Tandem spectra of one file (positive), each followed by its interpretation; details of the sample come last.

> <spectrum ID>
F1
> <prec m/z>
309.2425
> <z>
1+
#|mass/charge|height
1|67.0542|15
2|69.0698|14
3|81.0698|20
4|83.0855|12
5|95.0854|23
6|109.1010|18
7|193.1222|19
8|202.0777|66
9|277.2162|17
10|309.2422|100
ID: The ion is C19H33O3+. tR 9.7 min.
Peak assignments: 67.0542 = C5H7+; 69.0698 = C5H9+; 81.0698 = C6H9+; 83.0855 = C6H11+; 95.0854 = C7H11+; 109.1010 = C8H13+; 193.1222 = C12H17O2+; 277.2162 = C18H29O2+; 309.2422 = C19H33O3+ precursor

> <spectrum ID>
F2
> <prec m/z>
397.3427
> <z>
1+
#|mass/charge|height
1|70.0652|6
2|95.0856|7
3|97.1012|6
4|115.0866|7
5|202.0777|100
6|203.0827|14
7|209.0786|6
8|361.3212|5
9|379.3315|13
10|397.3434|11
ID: Ion formula probably C23H45N2O3+. tR 9.8 min.

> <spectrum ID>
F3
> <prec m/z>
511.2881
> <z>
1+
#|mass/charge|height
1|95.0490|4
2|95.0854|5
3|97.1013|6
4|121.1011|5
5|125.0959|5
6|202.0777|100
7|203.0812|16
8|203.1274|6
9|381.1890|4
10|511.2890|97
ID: Low-mass fragments fit 125.0959 C8H13O+, 97.1013 C7H13+. tR 9.7 min.

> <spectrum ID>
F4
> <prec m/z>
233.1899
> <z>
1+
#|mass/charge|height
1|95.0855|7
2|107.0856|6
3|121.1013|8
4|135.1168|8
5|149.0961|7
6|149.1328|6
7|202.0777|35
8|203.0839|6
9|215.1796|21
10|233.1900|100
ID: The ion is C16H25O+. tR 9.7 min.
Peak assignments: 95.0855 = C7H11+; 107.0856 = C8H11+; 121.1013 = C9H13+; 135.1168 = C10H15+; 149.0961 = C10H13O+; 149.1328 = C11H17+; 215.1796 = C16H23+; 233.1900 = C16H25O+ precursor

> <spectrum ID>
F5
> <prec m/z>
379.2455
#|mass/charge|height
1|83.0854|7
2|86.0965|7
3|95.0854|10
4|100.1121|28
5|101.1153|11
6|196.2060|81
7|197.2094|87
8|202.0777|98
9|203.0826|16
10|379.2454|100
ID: The ion is C20H36NaO5+. Another ion of the same compound would help confirm this. tR 9.7 min.

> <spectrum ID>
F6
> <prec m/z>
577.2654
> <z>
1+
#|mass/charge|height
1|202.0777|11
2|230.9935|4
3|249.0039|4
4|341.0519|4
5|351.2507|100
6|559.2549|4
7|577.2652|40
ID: Likely formula C25H46O11S ([M+Na]+, ion C25H46NaO11S+). Class: Glycerolipids. tR 9.8 min.
Peak assignments: 230.9935 = C6H8NaO6S+; 351.2507 = C19H36NaO4+; 559.2549 = C25H44NaO10S+; 577.2652 = C25H46NaO11S+ precursor

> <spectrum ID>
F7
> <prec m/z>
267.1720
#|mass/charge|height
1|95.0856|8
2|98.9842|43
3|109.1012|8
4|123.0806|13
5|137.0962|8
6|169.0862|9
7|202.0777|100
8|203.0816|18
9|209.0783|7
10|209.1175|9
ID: Likely formula C12H27O4P ([M+H]+, ion C12H28O4P+). tR 9.8 min.

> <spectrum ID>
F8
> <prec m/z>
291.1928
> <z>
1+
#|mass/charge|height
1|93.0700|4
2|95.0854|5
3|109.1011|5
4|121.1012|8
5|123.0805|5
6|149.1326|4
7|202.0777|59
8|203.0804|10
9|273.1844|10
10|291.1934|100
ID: The ion is C16H28NaO3+. Another ion of the same compound would help confirm this. tR 9.8 min.

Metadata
Listed for the study as a whole: Synechococcus, environmental samples
MS platform: Orbitrap Exploris 480
Method: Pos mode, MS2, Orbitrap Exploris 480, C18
Material: algal extract only
Study: DOM Interlab Ring Trial LCMS - Lab 26
Tags: LCMS, DOM, Algal, Interlab
Accession: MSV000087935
